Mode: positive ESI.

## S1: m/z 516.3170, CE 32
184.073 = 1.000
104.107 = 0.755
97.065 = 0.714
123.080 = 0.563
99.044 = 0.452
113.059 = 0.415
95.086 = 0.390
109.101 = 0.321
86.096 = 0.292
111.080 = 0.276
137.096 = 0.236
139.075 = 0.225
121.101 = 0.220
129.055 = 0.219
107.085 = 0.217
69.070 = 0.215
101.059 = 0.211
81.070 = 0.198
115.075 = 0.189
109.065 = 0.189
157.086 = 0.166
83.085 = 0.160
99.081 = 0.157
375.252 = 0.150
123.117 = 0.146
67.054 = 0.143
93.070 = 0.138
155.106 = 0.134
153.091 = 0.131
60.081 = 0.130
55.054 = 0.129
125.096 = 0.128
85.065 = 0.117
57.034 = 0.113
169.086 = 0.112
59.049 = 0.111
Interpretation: By mass alone: 109.101 C8H13+, 107.085 C8H11+, 104.107 C5H14NO+, 95.086 C7H11+, 93.070 C7H9+, 86.096 C5H12N+, 83.085 C6H11+, 81.070 C6H9+, 69.070 C5H9+, 67.054 C5H7+, 60.081 C3H10N+, 59.049 C3H7O+, 57.034 C3H5O+, 55.054 C4H7+. Often a marker: 104.107 (choline); isomers are possible. Formula: undetermined. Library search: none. Elutes at 173 s.

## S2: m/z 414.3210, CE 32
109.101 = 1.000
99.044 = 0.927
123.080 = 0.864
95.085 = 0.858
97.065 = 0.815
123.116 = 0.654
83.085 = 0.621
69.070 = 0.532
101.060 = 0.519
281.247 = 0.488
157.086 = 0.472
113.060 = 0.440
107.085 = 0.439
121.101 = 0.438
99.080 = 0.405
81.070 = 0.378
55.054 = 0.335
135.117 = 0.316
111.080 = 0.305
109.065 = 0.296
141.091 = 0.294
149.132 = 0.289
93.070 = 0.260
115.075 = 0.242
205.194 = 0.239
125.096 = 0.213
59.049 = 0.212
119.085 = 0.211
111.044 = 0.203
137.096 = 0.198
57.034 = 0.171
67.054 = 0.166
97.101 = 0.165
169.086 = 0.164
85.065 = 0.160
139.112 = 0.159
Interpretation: C23H44NO5+; most likely C23H40O5 as [M+NH4]+. No structure assigned. The spectrum may be mixed. Elutes at 180 s.
Assigned peaks: 55.054 = C4H7+ | 57.034 = C3H5O+ | 59.049 = C3H7O+ | 67.054 = C5H7+ | 69.070 = C5H9+ | 81.070 = C6H9+ | 83.085 = C6H11+ | 85.065 = C5H9O+ | 93.070 = C7H9+ | 95.085 = C7H11+ | 97.065 = C6H9O+ | 97.101 = C7H13+ | 99.044 = C5H7O2+ | 99.080 = C6H11O+ | 101.060 = C5H9O2+ | 107.085 = C8H11+ | 109.065 = C7H9O+ | 109.101 = C8H13+ | 111.044 = C6H7O2+ | 111.080 = C7H11O+ | 113.060 = C6H9O2+ | 115.075 = C6H11O2+ | 119.085 = C9H11+ | 125.096 = C8H13O+ | 135.117 = C10H15+ | 137.096 = C9H13O+ | 139.112 = C9H15O+ | 141.091 = C8H13O2+ | 149.132 = C11H17+ | 157.086 = C8H13O3+ | 169.086 = C9H13O3+ | 205.194 = C15H25+ | 281.247 = C18H33O2+ (C5H11NO3 lost)

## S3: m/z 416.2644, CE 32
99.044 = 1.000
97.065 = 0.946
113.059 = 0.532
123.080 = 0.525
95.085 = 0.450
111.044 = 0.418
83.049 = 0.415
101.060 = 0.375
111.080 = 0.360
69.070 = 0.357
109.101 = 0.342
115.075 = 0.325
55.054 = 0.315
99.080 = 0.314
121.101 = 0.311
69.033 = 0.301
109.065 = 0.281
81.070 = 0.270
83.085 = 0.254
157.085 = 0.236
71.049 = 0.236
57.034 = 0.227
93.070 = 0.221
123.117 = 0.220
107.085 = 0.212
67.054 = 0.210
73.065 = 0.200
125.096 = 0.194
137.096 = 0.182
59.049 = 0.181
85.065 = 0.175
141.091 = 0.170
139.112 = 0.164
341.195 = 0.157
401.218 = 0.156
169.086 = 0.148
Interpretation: C21H38NO7+; most likely C21H34O7 as [M+NH4]+. No structure assigned. The spectrum may be mixed. Elutes at 183 s.
Assigned peaks: 55.054 = C4H7+ | 57.034 = C3H5O+ | 59.049 = C3H7O+ | 67.054 = C5H7+ | 69.033 = C4H5O+ | 69.070 = C5H9+ | 71.049 = C4H7O+ | 73.065 = C4H9O+ | 81.070 = C6H9+ | 83.049 = C5H7O+ | 83.085 = C6H11+ | 85.065 = C5H9O+ | 93.070 = C7H9+ | 95.085 = C7H11+ | 97.065 = C6H9O+ | 99.044 = C5H7O2+ | 99.080 = C6H11O+ | 101.060 = C5H9O2+ | 107.085 = C8H11+ | 109.065 = C7H9O+ | 109.101 = C8H13+ | 111.044 = C6H7O2+ | 111.080 = C7H11O+ | 113.059 = C6H9O2+ | 115.075 = C6H11O2+ | 125.096 = C8H13O+ | 137.096 = C9H13O+ | 139.112 = C9H15O+ | 141.091 = C8H13O2+ | 157.085 = C8H13O3+ | 169.086 = C9H13O3+ | 341.195 = C18H29O6+ (C3H9NO lost)

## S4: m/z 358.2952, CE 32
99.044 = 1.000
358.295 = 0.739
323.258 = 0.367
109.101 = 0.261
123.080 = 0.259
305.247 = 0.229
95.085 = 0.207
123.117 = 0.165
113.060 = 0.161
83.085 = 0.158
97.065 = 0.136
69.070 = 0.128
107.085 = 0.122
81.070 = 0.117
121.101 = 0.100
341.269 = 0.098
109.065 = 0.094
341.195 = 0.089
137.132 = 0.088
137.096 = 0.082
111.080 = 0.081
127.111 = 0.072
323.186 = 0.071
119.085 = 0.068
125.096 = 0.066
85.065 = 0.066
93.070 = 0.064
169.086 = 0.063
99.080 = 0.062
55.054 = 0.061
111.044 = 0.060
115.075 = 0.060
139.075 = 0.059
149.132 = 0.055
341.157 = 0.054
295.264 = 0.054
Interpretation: C20H40NO4+; most likely C20H36O4 as [M+NH4]+. No structure assigned. The spectrum may be mixed. Elutes at 183 s.
Assigned peaks: 55.054 = C4H7+ | 69.070 = C5H9+ | 81.070 = C6H9+ | 83.085 = C6H11+ | 85.065 = C5H9O+ | 93.070 = C7H9+ | 95.085 = C7H11+ | 97.065 = C6H9O+ | 99.044 = C5H7O2+ | 99.080 = C6H11O+ | 107.085 = C8H11+ | 109.065 = C7H9O+ | 109.101 = C8H13+ | 111.044 = C6H7O2+ | 111.080 = C7H11O+ | 113.060 = C6H9O2+ | 115.075 = C6H11O2+ | 119.085 = C9H11+ | 125.096 = C8H13O+ | 127.111 = C8H15O+ | 137.096 = C9H13O+ | 137.132 = C10H17+ | 139.075 = C8H11O2+ | 149.132 = C11H17+ | 169.086 = C9H13O3+ (C11H27NO lost) | 295.264 = C19H35O2+ (CH5NO2 lost) | 305.247 = C20H33O2+ (2 H2O + NH3 lost) | 323.258 = C20H35O3+ (H2O + NH3 lost) | 341.269 = C20H37O4+ (NH3 lost) | 358.295 = C20H40NO4+ precursor

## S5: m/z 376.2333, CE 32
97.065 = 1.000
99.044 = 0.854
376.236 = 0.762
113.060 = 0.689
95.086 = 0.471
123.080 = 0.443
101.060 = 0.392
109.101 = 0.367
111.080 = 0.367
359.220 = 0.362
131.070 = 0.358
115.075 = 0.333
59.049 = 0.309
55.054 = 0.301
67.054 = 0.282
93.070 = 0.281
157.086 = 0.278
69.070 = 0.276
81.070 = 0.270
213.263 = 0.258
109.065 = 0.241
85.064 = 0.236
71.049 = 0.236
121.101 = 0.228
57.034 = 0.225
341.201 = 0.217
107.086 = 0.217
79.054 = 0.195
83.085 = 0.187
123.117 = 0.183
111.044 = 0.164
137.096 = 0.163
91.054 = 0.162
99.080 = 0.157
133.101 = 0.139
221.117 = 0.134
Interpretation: Candidate ion formulas, none certain: C18H34NO7+ (91% of fragment height). Under C18H34NO7+: assigned ions: 157.086 C8H13O3+, 137.096 C9H13O+, 133.101 C10H13+, 131.070 C6H11O3+, 115.075 C6H11O2+, 113.060 C6H9O2+, 111.080 C7H11O+, 111.044 C6H7O2+, 109.101 C8H13+, 109.065 C7H9O+, 107.086 C8H11+, 101.060 C5H9O2+, 99.080 C6H11O+, 99.044 C5H7O2+, 97.065 C6H9O+, 95.086 C7H11+, 93.070 C7H9+, 91.054 C7H7+, 85.064 C5H9O+, 83.085 C6H11+, 81.070 C6H9+, 79.054 C6H7+, 71.049 C4H7O+, 69.070 C5H9+, 67.054 C5H7+, 59.049 C3H7O+, 57.034 C3H5O+, 55.054 C4H7+. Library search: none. Elutes at 188 s.

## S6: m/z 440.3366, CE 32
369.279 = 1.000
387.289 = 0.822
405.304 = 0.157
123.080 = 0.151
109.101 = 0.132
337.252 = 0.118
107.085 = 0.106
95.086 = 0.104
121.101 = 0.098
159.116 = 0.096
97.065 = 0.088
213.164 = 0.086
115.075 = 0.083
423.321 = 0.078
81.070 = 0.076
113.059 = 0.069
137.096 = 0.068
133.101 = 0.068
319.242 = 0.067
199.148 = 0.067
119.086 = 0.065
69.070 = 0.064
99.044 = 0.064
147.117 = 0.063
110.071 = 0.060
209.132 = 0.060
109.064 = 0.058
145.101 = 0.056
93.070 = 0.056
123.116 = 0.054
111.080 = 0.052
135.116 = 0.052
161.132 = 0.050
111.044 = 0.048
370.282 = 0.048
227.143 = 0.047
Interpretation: [M+NH4]+ of C25H42O5; probably Cholic Acid, Methyl Ester, COC(=O)CCC(C)C1CCC2C3C(O)CC4CC(O)CCC4(C)C3CC(O)C12C or a near isomer. Elutes at 190 s.
Possible structures for C25H42O5 [M+NH4]+ (probability): Cholic Acid, Methyl Ester, COC(=O)CCC(C)C1CCC2C3C(O)CC4CC(O)CCC4(C)C3CC(O)C12C (0.27) | CC(CC(C)C1CCC2C3C(O)CC4CC(O)CCC4(C)C3CC(O)C12C)C(=O)O (0.06) | COC(=O)CCC(C)C1CC(O)C2C3C(O)CC4CC(O)CCC4(C)C3CCC12C (0.03) | something else (0.64)
Assigned peaks: 69.070 = C5H9+ | 81.070 = C6H9+ | 93.070 = C7H9+ | 95.086 = C7H11+ | 97.065 = C6H9O+ | 99.044 = C5H7O2+ | 107.085 = C8H11+ | 109.064 = C7H9O+ | 109.101 = C8H13+ | 111.044 = C6H7O2+ | 111.080 = C7H11O+ | 113.059 = C6H9O2+ | 115.075 = C6H11O2+ | 119.086 = C9H11+ | 133.101 = C10H13+ | 135.116 = C10H15+ | 137.096 = C9H13O+ | 145.101 = C11H13+ | 147.117 = C11H15+ | 159.116 = C12H15+ | 161.132 = C12H17+ | 199.148 = C15H19+ | 209.132 = C16H17+ | 213.164 = C16H21+ | 227.143 = C16H19O+ | 337.252 = C24H33O+ (CH13NO4 lost) | 369.279 = C25H37O2+ (H9NO3 lost) | 387.289 = C25H39O3+ (2 H2O + NH3 lost)

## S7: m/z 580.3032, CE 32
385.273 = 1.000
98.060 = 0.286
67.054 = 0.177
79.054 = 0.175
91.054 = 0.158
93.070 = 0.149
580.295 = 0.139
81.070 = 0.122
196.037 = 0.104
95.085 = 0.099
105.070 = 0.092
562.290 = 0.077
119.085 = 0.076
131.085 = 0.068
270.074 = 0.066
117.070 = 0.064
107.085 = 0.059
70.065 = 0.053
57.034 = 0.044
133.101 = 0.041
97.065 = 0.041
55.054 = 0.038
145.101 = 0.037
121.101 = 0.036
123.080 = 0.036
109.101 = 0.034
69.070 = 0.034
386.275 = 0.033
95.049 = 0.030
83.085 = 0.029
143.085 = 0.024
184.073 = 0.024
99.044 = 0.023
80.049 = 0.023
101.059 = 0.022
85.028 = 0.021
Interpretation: Candidate ion formulas, none certain: C30H47NO8P+ (100% of fragment height); C37H42NO5+ (100% of fragment height). The first would be C30H46NO8P as [M+H]+. Under C30H47NO8P+: fragments: 562.290 C30H45NO7P+, 196.037 C5H11NO5P+, 133.101 C10H13+, 131.085 C10H11+, 119.085 C9H11+, 117.070 C9H9+, 107.085 C8H11+, 105.070 C8H9+, 98.060 C5H8NO+, 97.065 C6H9O+, 95.085 C7H11+, 93.070 C7H9+, 91.054 C7H7+, 81.070 C6H9+, 79.054 C6H7+, 70.065 C4H8N+, 67.054 C5H7+, 57.034 C3H5O+. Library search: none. Elutes at 216 s.

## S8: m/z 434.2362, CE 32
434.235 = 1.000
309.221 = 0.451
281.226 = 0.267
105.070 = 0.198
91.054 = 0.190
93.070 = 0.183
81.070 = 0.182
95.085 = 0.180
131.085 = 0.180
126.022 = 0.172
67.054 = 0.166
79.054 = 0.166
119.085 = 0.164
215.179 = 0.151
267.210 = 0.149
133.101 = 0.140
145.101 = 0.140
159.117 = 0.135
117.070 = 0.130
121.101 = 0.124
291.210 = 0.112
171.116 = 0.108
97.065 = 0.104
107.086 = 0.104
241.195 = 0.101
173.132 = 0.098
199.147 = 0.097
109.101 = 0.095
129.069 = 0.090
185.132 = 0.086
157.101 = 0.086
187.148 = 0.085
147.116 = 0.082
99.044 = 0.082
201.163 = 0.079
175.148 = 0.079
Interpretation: A weak lead: FA 20:4 amide of taurine, C22H37NO4S, [M+Na]+. Another ion of the same compound would help confirm this. Elutes at 229 s.
Assigned peaks: 67.054 = C5H7+ | 79.054 = C6H7+ | 81.070 = C6H9+ | 91.054 = C7H7+ | 93.070 = C7H9+ | 95.085 = C7H11+ | 97.065 = C6H9O+ | 99.044 = C5H7O2+ | 105.070 = C8H9+ | 107.086 = C8H11+ | 109.101 = C8H13+ | 117.070 = C9H9+ | 119.085 = C9H11+ | 126.022 = C2H8NO3S+ | 129.069 = C10H9+ | 131.085 = C10H11+ | 133.101 = C10H13+ | 145.101 = C11H13+ | 147.116 = C11H15+ | 157.101 = C12H13+ | 159.117 = C12H15+ | 171.116 = C13H15+ | 173.132 = C13H17+ | 175.148 = C13H19+ | 185.132 = C14H17+ | 187.148 = C14H19+ | 199.147 = C15H19+ | 201.163 = C15H21+ | 215.179 = C16H23+ | 241.195 = C18H25+ (C4H12NNaO4S lost) | 291.210 = C17H32NaS+ (C5H5NO4 lost) | 309.221 = C17H34NaOS+ (C5H3NO3 lost) | 434.235 = C22H37NNaO4S+ precursor

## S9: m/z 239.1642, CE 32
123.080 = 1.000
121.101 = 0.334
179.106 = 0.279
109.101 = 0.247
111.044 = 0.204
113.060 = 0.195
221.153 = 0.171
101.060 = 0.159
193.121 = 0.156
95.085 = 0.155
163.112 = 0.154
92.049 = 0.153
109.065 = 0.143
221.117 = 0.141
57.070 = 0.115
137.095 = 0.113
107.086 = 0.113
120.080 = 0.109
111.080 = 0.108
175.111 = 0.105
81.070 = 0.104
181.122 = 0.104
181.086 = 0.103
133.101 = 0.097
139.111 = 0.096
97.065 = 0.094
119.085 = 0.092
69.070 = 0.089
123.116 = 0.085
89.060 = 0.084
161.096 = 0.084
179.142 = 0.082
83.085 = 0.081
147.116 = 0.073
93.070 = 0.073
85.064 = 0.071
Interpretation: Candidate ion formulas, none certain: C14H23O3+ (87% of fragment height). Under C14H23O3+: fragments: 221.153 C14H21O2+, 193.121 C12H17O2+, 181.122 C11H17O2+, 181.086 C10H13O3+, 179.142 C12H19O+, 179.106 C11H15O2+, 175.111 C12H15O+, 163.112 C11H15O+, 161.096 C11H13O+, 147.116 C11H15+, 139.111 C9H15O+, 137.095 C9H13O+, 133.101 C10H13+, 119.085 C9H11+, 113.060 C6H9O2+, 111.080 C7H11O+, 111.044 C6H7O2+, 109.101 C8H13+, 109.065 C7H9O+, 107.086 C8H11+, 101.060 C5H9O2+, 97.065 C6H9O+, 95.085 C7H11+, 93.070 C7H9+, 85.064 C5H9O+, 83.085 C6H11+, 81.070 C6H9+, 69.070 C5H9+, 57.070 C4H9+. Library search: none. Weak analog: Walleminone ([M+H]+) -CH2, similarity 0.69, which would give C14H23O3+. The spectrum may be mixed. Elutes at 233 s.

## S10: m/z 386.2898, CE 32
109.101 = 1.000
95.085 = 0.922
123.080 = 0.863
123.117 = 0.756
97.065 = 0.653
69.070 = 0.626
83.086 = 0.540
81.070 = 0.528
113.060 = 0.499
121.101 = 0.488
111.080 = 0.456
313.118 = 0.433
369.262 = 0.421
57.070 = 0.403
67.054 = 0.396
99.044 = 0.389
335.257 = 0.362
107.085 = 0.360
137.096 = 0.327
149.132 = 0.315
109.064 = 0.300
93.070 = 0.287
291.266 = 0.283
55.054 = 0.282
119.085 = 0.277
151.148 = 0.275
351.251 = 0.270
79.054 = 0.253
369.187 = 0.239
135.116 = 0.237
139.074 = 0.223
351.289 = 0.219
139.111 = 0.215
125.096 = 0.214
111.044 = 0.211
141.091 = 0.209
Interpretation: C21H40NO5+; most likely C21H36O5 as [M+NH4]+. No structure assigned. The spectrum may be mixed. Elutes at 234 s.
Assigned peaks: 55.054 = C4H7+ | 57.070 = C4H9+ | 67.054 = C5H7+ | 69.070 = C5H9+ | 79.054 = C6H7+ | 81.070 = C6H9+ | 83.086 = C6H11+ | 93.070 = C7H9+ | 95.085 = C7H11+ | 97.065 = C6H9O+ | 99.044 = C5H7O2+ | 107.085 = C8H11+ | 109.064 = C7H9O+ | 109.101 = C8H13+ | 111.044 = C6H7O2+ | 111.080 = C7H11O+ | 113.060 = C6H9O2+ | 119.085 = C9H11+ | 125.096 = C8H13O+ | 135.116 = C10H15+ | 137.096 = C9H13O+ | 139.074 = C8H11O2+ | 139.111 = C9H15O+ | 141.091 = C8H13O2+ | 149.132 = C11H17+ | 151.148 = C11H19+ | 291.266 = C20H35O+ (CH5NO4 lost) | 351.251 = C21H35O4+ (H2O + NH3 lost) | 369.262 = C21H37O5+ (NH3 lost)

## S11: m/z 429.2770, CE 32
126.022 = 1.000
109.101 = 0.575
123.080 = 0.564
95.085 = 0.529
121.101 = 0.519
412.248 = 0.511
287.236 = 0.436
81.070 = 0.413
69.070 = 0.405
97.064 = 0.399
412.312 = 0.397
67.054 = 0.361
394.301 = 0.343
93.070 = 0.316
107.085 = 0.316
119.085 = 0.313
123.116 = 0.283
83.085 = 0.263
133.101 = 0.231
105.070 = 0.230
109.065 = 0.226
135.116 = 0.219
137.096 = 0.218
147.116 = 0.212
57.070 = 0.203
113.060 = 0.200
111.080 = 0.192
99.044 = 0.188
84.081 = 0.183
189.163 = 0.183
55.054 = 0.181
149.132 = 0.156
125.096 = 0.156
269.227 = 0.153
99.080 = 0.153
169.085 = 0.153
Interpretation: Ion formula probably C22H41N2O4S+. Another ion of the same compound would help confirm this. Elutes at 241 s.
Assigned peaks: 55.054 = C4H7+ | 57.070 = C4H9+ | 67.054 = C5H7+ | 69.070 = C5H9+ | 81.070 = C6H9+ | 83.085 = C6H11+ | 84.081 = C5H10N+ | 93.070 = C7H9+ | 95.085 = C7H11+ | 97.064 = C6H9O+ | 99.044 = C5H7O2+ | 99.080 = C6H11O+ | 105.070 = C8H9+ | 107.085 = C8H11+ | 109.065 = C7H9O+ | 109.101 = C8H13+ | 111.080 = C7H11O+ | 113.060 = C6H9O2+ | 119.085 = C9H11+ | 125.096 = C8H13O+ | 126.022 = C2H8NO3S+ | 133.101 = C10H13+ | 135.116 = C10H15+ | 137.096 = C9H13O+ | 147.116 = C11H15+ | 149.132 = C11H17+ | 169.085 = C9H13O3+ | 189.163 = C14H21+ | 269.227 = C20H29+ (C2H12N2O4S lost) | 287.236 = C20H31O+ (C2H10N2O3S lost) | 412.248 = C22H38NO4S+ (NH3 lost)

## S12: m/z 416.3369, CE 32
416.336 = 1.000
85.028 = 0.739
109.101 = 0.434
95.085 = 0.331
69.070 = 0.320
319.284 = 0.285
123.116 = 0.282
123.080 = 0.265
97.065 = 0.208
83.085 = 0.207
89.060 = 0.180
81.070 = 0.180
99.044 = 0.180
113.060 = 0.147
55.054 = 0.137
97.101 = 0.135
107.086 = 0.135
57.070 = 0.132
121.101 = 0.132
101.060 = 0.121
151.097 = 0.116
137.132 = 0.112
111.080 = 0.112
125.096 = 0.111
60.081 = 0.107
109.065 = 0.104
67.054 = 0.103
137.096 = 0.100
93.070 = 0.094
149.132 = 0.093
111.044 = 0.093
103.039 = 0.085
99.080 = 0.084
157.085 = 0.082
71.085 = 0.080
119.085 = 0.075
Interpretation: A weak lead: CAR 16:0;O, C23H45NO5, [M+H]+. A better scan would help confirm this. The spectrum may be mixed. Elutes at 245 s.
Assigned peaks: 55.054 = C4H7+ | 57.070 = C4H9+ | 60.081 = C3H10N+ | 67.054 = C5H7+ | 69.070 = C5H9+ | 71.085 = C5H11+ | 81.070 = C6H9+ | 83.085 = C6H11+ | 85.028 = C4H5O2+ | 93.070 = C7H9+ | 95.085 = C7H11+ | 97.065 = C6H9O+ | 97.101 = C7H13+ | 99.044 = C5H7O2+ | 99.080 = C6H11O+ | 101.060 = C5H9O2+ | 103.039 = C4H7O3+ | 107.086 = C8H11+ | 109.065 = C7H9O+ | 109.101 = C8H13+ | 111.044 = C6H7O2+ | 111.080 = C7H11O+ | 113.060 = C6H9O2+ | 119.085 = C9H11+ | 125.096 = C8H13O+ | 137.096 = C9H13O+ | 137.132 = C10H17+ | 149.132 = C11H17+ | 151.097 = C6H15O4+ | 157.085 = C8H13O3+ | 319.284 = C18H39O4+ (C5H7NO lost) | 416.336 = C23H46NO5+ precursor

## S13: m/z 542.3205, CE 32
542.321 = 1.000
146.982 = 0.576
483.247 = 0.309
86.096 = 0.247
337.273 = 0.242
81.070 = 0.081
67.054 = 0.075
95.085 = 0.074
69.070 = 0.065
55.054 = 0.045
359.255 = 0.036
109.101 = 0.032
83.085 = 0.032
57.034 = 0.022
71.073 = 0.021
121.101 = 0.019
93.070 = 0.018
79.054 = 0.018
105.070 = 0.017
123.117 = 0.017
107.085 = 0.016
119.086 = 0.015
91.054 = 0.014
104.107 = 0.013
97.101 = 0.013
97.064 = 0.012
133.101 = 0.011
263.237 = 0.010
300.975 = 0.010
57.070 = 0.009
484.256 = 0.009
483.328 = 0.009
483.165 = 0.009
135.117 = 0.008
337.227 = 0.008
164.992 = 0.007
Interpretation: Probably LPC 18:2, C26H50NO7P, as [M+Na]+. Elutes at 257 s.
Assigned peaks: 55.054 = C4H7+ | 67.054 = C5H7+ | 69.070 = C5H9+ | 81.070 = C6H9+ | 83.085 = C6H11+ | 86.096 = C5H12N+ | 95.085 = C7H11+ | 109.101 = C8H13+ | 146.982 = C2H5NaO4P+ | 483.247 = C23H41NaO7P+ (C3H9N lost) | 542.321 = C26H50NNaO7P+ precursor

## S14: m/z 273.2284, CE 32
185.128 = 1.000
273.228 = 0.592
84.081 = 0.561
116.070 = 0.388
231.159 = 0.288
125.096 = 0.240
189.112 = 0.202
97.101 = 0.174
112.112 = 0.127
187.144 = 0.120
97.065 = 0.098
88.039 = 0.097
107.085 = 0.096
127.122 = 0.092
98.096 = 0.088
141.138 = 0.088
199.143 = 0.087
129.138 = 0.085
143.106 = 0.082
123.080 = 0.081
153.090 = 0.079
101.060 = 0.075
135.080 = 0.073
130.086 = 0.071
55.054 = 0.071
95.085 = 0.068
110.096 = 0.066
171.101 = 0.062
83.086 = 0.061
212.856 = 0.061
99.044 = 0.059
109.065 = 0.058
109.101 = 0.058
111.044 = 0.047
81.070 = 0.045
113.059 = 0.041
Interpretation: C13H29N4O2+; most likely C13H28N4O2 as [M+H]+. No structure assigned. Elutes at 258 s.
Assigned peaks: 55.054 = C4H7+ | 81.070 = C6H9+ (C7H20N4O2 lost) | 83.086 = C6H11+ (C7H18N4O2 lost) | 84.081 = C5H10N+ (C8H19N3O2 lost) | 88.039 = C3H6NO2+ (C10H23N3 lost) | 95.085 = C7H11+ (C6H18N4O2 lost) | 97.065 = C6H9O+ (C7H20N4O lost) | 97.101 = C7H13+ (C6H16N4O2 lost) | 98.096 = C6H12N+ (C7H17N3O2 lost) | 99.044 = C5H7O2+ (C8H22N4 lost) | 101.060 = C5H9O2+ (C8H20N4 lost) | 107.085 = C8H11+ (C5H18N4O2 lost) | 109.065 = C7H9O+ (C6H20N4O lost) | 109.101 = C8H13+ (C5H16N4O2 lost) | 110.096 = C7H12N+ (C6H17N3O2 lost) | 111.044 = C6H7O2+ (C7H22N4 lost) | 112.112 = C7H14N+ (C6H15N3O2 lost) | 113.059 = C6H9O2+ (C7H20N4 lost) | 116.070 = C5H10NO2+ (C8H19N3 lost) | 125.096 = C8H13O+ (C5H16N4O lost) | 127.122 = C7H15N2+ (C6H14N2O2 lost) | 129.138 = C7H17N2+ (C6H12N2O2 lost) | 130.086 = C6H12NO2+ (C7H17N3 lost) | 135.080 = C9H11O+ (C4H18N4O lost) | 141.138 = C8H17N2+ (C5H12N2O2 lost) | 143.106 = C8H15O2+ (C5H14N4 lost) | 185.128 = C9H17N2O2+ (C4H12N2 lost) | 187.144 = C9H19N2O2+ (C4H10N2 lost) | 199.143 = C10H19N2O2+ (C3H10N2 lost) | 273.228 = C13H29N4O2+ precursor

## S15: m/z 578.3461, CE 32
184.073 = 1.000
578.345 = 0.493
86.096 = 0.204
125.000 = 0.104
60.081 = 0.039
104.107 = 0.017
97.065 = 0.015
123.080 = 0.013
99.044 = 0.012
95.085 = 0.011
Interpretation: Probably PC 20:2;O, C28H52NO9P, as [M+H]+. Elutes at 258 s.
Assigned peaks: 86.096 = C5H12N+ | 125.000 = C2H6O4P+ | 184.073 = C5H15NO4P+ | 578.345 = C28H53NO9P+ precursor

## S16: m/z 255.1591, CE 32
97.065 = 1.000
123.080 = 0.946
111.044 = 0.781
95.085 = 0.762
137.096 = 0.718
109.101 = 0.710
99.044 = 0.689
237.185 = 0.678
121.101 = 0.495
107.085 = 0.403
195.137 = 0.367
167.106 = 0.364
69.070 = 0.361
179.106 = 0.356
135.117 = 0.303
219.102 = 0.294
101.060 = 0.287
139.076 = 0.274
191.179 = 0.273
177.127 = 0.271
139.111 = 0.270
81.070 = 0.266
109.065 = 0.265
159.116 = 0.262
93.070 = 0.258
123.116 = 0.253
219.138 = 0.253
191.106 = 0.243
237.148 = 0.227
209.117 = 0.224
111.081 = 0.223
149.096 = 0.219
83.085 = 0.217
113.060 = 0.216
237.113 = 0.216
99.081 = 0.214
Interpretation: C14H23O4+; most likely C14H22O4 as [M+H]+. No structure assigned. The spectrum may be mixed. Elutes at 264 s.
Assigned peaks: 69.070 = C5H9+ (C9H14O4 lost) | 81.070 = C6H9+ (C8H14O4 lost) | 83.085 = C6H11+ (C8H12O4 lost) | 93.070 = C7H9+ (C7H14O4 lost) | 95.085 = C7H11+ (C7H12O4 lost) | 97.065 = C6H9O+ (C8H14O3 lost) | 99.044 = C5H7O2+ (C9H16O2 lost) | 99.081 = C6H11O+ (C8H12O3 lost) | 101.060 = C5H9O2+ (C9H14O2 lost) | 107.085 = C8H11+ (C6H12O4 lost) | 109.065 = C7H9O+ (C7H14O3 lost) | 109.101 = C8H13+ (C6H10O4 lost) | 111.044 = C6H7O2+ (C8H16O2 lost) | 111.081 = C7H11O+ (C7H12O3 lost) | 113.060 = C6H9O2+ (C8H14O2 lost) | 135.117 = C10H15+ (C4H8O4 lost) | 137.096 = C9H13O+ (C5H10O3 lost) | 139.076 = C8H11O2+ (C6H12O2 lost) | 139.111 = C9H15O+ (C5H8O3 lost) | 149.096 = C10H13O+ (C4H10O3 lost) | 159.116 = C12H15+ (C2H8O4 lost) | 167.106 = C10H15O2+ (C4H8O2 lost) | 177.127 = C12H17O+ (C2H6O3 lost) | 179.106 = C11H15O2+ (C3H8O2 lost) | 191.106 = C12H15O2+ (C2H8O2 lost) | 195.137 = C12H19O2+ (C2H4O2 lost) | 209.117 = C12H17O3+ (C2H6O lost) | 219.138 = C14H19O2+ (2 H2O lost) | 237.148 = C14H21O3+ (H2O lost)

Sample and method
Organism or sample type: Mus musculus
Acquired on: Thermo Q Exactive HF hybrid Orbitrap
Material: liver
Medium: standard chow diet
Title: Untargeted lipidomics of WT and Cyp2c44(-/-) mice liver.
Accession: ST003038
